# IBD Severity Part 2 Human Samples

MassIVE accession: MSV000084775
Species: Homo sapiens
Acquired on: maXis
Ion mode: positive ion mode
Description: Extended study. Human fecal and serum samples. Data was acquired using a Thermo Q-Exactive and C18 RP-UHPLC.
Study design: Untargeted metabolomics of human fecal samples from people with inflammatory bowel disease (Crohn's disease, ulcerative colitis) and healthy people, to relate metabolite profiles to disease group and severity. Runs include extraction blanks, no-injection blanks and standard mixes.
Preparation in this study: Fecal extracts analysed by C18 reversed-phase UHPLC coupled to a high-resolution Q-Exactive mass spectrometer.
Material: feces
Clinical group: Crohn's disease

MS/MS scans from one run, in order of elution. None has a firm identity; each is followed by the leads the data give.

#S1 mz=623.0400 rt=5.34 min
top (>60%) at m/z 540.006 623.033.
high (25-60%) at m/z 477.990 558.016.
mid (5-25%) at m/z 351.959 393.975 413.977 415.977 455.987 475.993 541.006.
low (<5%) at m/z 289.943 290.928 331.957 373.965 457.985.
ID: Reads as inorganic or metal-containing ion. A better scan would help confirm this.

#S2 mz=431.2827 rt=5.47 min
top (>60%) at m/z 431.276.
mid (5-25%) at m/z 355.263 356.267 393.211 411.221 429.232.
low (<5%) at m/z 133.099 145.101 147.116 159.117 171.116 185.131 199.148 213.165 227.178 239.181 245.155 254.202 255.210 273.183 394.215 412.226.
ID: Tentatively cholic acid, CC(CCC(=O)O)C1CCC2C3C(O)CC4CC(O)CCC4(C)C3CC(O)C12C or a related isomer (C24H40O5, [M+Na]+). This ion alone may not settle the call.
Peak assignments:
m/z 431.276 C24H40NaO5+ precursor
m/z 355.263 C24H35O2+ loss of H5NaO3
m/z 255.210 C19H27+ loss of C5H13NaO5
m/z 245.155 C16H21O2+ loss of C8H19NaO3
m/z 213.165 C16H21+
m/z 199.148 C15H19+
m/z 171.116 C13H15+
m/z 159.117 C12H15+
m/z 147.116 C11H15+
m/z 145.101 C11H13+

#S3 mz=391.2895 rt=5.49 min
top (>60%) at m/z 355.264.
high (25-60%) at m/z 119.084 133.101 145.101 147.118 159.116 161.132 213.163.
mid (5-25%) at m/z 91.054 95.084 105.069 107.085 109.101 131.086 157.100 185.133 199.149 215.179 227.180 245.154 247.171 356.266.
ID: C24H39O4+; most likely C24H38O4 as [M+H]+. No structure assigned. Likely class: Steroids and steroid derivatives. A better scan would help confirm this.
Ranked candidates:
CC(CCC(=O)O)C1CCC2C3CC(=O)C4CC(O)CCC4(C)C3CCC12C as [M+H]+ 13%
3beta,7beta-Dihydroxychol-5-en-24-oic Acid, CC(CCC(=O)O)C1CCC2C3C(O)C=C4CC(O)CCC4(C)C3CCC12C as [M+H]+ 5%
Muricholic acid, CC(CCC(=O)O)C1CCC2C3C(O)C(O)C4CC(O)CCC4(C)C3CCC12C as [M+H-H2O]+ 3%
12alpha-hydroxy-3-oxo-5beta-cholan-24-oate, CC(CCC(=O)O)C1CCC2C3CCC4CC(=O)CCC4(C)C3CC(O)C12C as [M+H]+ 3%
something else 76%
Peak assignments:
m/z 355.264 C24H35O2+ loss of 2 H2O
m/z 247.171 C16H23O2+ loss of C8H16O2
m/z 245.154 C16H21O2+ loss of C8H18O2
m/z 227.180 C17H23+ loss of C7H16O4
m/z 215.179 C16H23+ loss of C8H16O4
m/z 213.163 C16H21+ loss of C8H18O4
m/z 199.149 C15H19+ loss of C9H20O4
m/z 185.133 C14H17+
m/z 161.132 C12H17+
m/z 159.116 C12H15+
m/z 157.100 C12H13+
m/z 145.101 C11H13+
m/z 133.101 C10H13+
m/z 131.086 C10H11+
m/z 119.084 C9H11+
m/z 109.101 C8H13+
m/z 107.085 C8H11+
m/z 105.069 C8H9+
m/z 95.084 C7H11+
m/z 91.054 C7H7+

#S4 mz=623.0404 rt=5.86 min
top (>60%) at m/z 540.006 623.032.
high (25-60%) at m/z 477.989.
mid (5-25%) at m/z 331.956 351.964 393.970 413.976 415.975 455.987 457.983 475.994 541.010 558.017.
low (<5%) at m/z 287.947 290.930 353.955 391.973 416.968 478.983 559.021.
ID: Reads as inorganic or metal-containing ion. A better scan would help confirm this.

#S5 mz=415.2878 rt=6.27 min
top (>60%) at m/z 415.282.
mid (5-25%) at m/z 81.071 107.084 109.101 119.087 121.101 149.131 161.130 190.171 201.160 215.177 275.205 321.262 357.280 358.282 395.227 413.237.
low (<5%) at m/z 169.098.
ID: Likely ChenoDeoxyCholic acid, CC(CCC(=O)O)C1CCC2C3C(O)CC4CC(O)CCC4(C)C3CCC12C or a close isomer (C24H40O4, [M+Na]+). A better scan would help confirm this.
Ranked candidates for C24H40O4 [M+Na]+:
Deoxycholic acid, CC(CCC(=O)O)C1CCC2C3CCC4CC(O)CCC4(C)C3CC(O)C12C 30%
ChenoDeoxyCholic acid, CC(CCC(=O)O)C1CCC2C3C(O)CC4CC(O)CCC4(C)C3CCC12C 5%
CC(CCC(=O)O)C1CCC2C3CCC4CC(O)CCC4(C)C3C(O)CC12C 4%
something else 61%
Peak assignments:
m/z 415.282 C24H40NaO4+ precursor
m/z 357.280 C24H37O2+ loss of H3NaO2
m/z 149.131 C11H17+
m/z 121.101 C9H13+
m/z 109.101 C8H13+
m/z 81.071 C6H9+

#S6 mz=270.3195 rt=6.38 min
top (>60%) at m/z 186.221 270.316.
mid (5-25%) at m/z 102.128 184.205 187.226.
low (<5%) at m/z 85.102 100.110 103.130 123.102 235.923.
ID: The ion is C18H40N+. A better scan would help confirm this.
Peak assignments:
m/z 270.316 C18H40N+ precursor
m/z 186.221 C12H28N+ loss of C6H12
m/z 184.205 C12H26N+ loss of C6H14
m/z 102.128 C6H16N+ loss of C12H24
m/z 100.110 C6H14N+ loss of C12H26
m/z 85.102 C6H13+ loss of C12H27N

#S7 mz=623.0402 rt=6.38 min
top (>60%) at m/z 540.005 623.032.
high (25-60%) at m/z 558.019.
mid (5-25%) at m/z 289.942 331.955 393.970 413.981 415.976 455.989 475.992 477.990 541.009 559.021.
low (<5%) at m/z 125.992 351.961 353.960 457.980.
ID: Reads as inorganic or metal-containing ion. A better scan would help confirm this.

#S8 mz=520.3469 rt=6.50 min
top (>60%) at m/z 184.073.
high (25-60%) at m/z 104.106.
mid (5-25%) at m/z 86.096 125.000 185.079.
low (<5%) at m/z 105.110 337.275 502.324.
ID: C26H51NO7P+; most likely C26H50NO7P as [M+H]+. No structure assigned. Likely class: Glycerophospholipids.
Peak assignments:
m/z 125.000 C2H6O4P+
m/z 104.106 C5H14NO+
m/z 86.096 C5H12N+

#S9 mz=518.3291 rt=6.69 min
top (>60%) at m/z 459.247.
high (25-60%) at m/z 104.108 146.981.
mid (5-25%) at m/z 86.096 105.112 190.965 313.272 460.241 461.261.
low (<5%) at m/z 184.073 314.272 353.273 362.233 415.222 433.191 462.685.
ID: Likely the lipid LPC 16:0 (C24H50NO7P, [M+Na]+).
Peak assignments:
m/z 461.261 C21H43NaO7P+ loss of C3H7N
m/z 460.241 C20H40NNaO7P+ loss of C4H10
m/z 459.247 C21H41NaO7P+ loss of C3H9N
m/z 415.222 C19H37NaO6P+ loss of C5H13NO
m/z 313.272 C19H37O3+
m/z 146.981 C2H5NaO4P+
m/z 104.108 C5H14NO+
m/z 86.096 C5H12N+

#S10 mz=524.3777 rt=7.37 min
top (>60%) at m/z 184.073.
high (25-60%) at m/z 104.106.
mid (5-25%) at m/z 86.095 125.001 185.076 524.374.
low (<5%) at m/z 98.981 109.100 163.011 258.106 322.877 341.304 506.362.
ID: The ion is C26H55NO7P+. Likely class: Glycerophospholipids. A better scan would help confirm this.
Peak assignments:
m/z 524.374 C26H55NO7P+ precursor
m/z 341.304 C21H41O3+ loss of C5H14NO4P
m/z 125.001 C2H6O4P+
m/z 104.106 C5H14NO+
m/z 86.095 C5H12N+

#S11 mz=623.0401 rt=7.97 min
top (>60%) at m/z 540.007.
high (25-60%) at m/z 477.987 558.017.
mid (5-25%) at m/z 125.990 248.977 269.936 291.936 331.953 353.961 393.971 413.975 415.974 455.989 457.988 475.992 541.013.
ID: Reads as inorganic or metal-containing ion. A better scan would help confirm this.

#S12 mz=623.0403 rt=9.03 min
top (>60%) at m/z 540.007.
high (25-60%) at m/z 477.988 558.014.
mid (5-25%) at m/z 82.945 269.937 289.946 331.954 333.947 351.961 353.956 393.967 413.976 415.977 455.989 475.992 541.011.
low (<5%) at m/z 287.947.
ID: Reads as inorganic or metal-containing ion. A better scan would help confirm this.

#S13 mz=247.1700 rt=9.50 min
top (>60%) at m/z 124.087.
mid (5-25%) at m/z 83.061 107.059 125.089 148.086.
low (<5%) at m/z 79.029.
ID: Best ion formula, uncertain: C12H19N6+.
Peak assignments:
m/z 148.086 C8H10N3+ loss of C4H9N3
m/z 124.087 C6H10N3+ loss of C6H9N3
m/z 107.059 C6H7N2+ loss of C6H12N4
m/z 83.061 C4H7N2+ loss of C8H12N4
m/z 79.029 C4H3N2+ loss of C8H16N4

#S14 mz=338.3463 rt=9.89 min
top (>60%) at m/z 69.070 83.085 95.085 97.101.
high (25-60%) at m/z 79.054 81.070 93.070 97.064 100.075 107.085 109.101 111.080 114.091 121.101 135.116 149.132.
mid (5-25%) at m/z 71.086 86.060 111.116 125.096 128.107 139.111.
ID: Likely the lipid FA 22:1 amide (C22H43NO, [M+H]+).
Peak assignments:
m/z 149.132 C11H17+ loss of C11H27NO
m/z 139.111 C9H15O+ loss of C13H29N
m/z 135.116 C10H15+
m/z 128.107 C7H14NO+
m/z 125.096 C8H13O+
m/z 121.101 C9H13+
m/z 114.091 C6H12NO+
m/z 111.116 C8H15+
m/z 111.080 C7H11O+
m/z 109.101 C8H13+
m/z 107.085 C8H11+
m/z 100.075 C5H10NO+
m/z 97.101 C7H13+
m/z 97.064 C6H9O+
m/z 95.085 C7H11+
m/z 93.070 C7H9+
m/z 86.060 C4H8NO+
m/z 83.085 C6H11+
m/z 81.070 C6H9+
m/z 79.054 C6H7+
m/z 71.086 C5H11+
m/z 69.070 C5H9+

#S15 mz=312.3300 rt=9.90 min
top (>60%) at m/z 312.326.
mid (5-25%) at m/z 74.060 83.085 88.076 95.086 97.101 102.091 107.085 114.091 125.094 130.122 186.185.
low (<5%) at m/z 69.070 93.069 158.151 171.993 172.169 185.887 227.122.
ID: C20H42NO+; most likely C20H41NO as [M+H]+. No structure assigned. A better scan would help confirm this.
Ranked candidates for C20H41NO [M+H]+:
Icosanamide, CCCCCCCCCCCCCCCCCCCC(N)=O 17%
3,7,11,15-tetramethylhexadecanamide, CC(C)CCCC(C)CCCC(C)CCCC(C)CC(N)=O 4%
something else 79%
Peak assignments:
m/z 312.326 C20H42NO+ precursor
m/z 186.185 C11H24NO+ loss of C9H18
m/z 172.169 C10H22NO+ loss of C10H20
m/z 158.151 C9H20NO+ loss of C11H22
m/z 130.122 C7H16NO+ loss of C13H26
m/z 125.094 C8H13O+ loss of C12H29N
m/z 114.091 C6H12NO+ loss of C14H30
m/z 107.085 C8H11+
m/z 102.091 C5H12NO+
m/z 97.101 C7H13+
m/z 95.086 C7H11+
m/z 93.069 C7H9+
m/z 88.076 C4H10NO+
m/z 83.085 C6H11+
m/z 74.060 C3H8NO+
m/z 69.070 C5H9+

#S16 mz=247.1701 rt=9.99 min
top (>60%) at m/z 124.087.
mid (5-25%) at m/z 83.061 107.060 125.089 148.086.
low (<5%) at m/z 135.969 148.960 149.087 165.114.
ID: Best ion formula, uncertain: C12H19N6+.
Peak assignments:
m/z 165.114 C8H13N4+ loss of C4H6N2
m/z 148.086 C8H10N3+ loss of C4H9N3
m/z 124.087 C6H10N3+ loss of C6H9N3
m/z 107.060 C6H7N2+ loss of C6H12N4
m/z 83.061 C4H7N2+ loss of C8H12N4

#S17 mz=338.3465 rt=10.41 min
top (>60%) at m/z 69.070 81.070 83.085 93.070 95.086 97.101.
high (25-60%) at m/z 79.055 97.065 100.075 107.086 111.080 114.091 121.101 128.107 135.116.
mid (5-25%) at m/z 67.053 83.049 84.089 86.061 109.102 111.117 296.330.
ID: C22H44NO+; most likely C22H43NO as [M+H]+. No structure assigned. A better scan would help confirm this.
Peak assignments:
m/z 296.330 C20H42N+ loss of C2H2O
m/z 135.116 C10H15+
m/z 128.107 C7H14NO+
m/z 121.101 C9H13+
m/z 114.091 C6H12NO+
m/z 111.117 C8H15+
m/z 111.080 C7H11O+
m/z 109.102 C8H13+
m/z 107.086 C8H11+
m/z 100.075 C5H10NO+
m/z 97.101 C7H13+
m/z 97.065 C6H9O+
m/z 95.086 C7H11+
m/z 93.070 C7H9+
m/z 86.061 C4H8NO+
m/z 83.085 C6H11+
m/z 83.049 C5H7O+
m/z 81.070 C6H9+
m/z 79.055 C6H7+
m/z 69.070 C5H9+
m/z 67.053 C5H7+

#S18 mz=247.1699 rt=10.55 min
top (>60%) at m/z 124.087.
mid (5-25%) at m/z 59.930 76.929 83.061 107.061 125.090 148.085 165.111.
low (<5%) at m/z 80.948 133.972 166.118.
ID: Best ion formula, uncertain: C12H19N6+.
Peak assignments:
m/z 165.111 C8H13N4+ loss of C4H6N2
m/z 148.085 C8H10N3+ loss of C4H9N3
m/z 124.087 C6H10N3+ loss of C6H9N3
m/z 107.061 C6H7N2+ loss of C6H12N4
m/z 83.061 C4H7N2+ loss of C8H12N4

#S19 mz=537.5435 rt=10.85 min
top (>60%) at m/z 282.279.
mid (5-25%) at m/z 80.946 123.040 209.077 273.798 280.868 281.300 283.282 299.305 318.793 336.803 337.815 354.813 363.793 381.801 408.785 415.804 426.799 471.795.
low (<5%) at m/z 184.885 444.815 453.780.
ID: Best ion formula, uncertain: C34H69N2O2+. A better scan would help confirm this. Much of the strong signal is not assigned to this ion.

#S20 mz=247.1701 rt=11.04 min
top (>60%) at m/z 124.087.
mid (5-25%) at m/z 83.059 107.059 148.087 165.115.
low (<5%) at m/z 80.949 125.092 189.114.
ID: Best ion formula, uncertain: C12H19N6+.
Peak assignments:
m/z 148.087 C8H10N3+ loss of C4H9N3
m/z 124.087 C6H10N3+ loss of C6H9N3
m/z 107.059 C6H7N2+ loss of C6H12N4
m/z 83.059 C4H7N2+ loss of C8H12N4

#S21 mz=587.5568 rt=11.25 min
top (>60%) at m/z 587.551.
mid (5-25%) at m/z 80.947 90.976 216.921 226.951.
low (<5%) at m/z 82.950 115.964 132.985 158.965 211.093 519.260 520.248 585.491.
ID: Reads as inorganic or metal-containing ion.

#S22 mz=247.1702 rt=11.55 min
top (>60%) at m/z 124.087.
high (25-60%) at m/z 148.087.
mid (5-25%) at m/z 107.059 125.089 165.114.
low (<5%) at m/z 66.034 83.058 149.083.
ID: Best ion formula, uncertain: C12H19N6+.
Peak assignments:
m/z 165.114 C8H13N4+ loss of C4H6N2
m/z 149.083 C7H9N4+ loss of C5H10N2
m/z 148.087 C8H10N3+ loss of C4H9N3
m/z 124.087 C6H10N3+ loss of C6H9N3
m/z 107.059 C6H7N2+ loss of C6H12N4
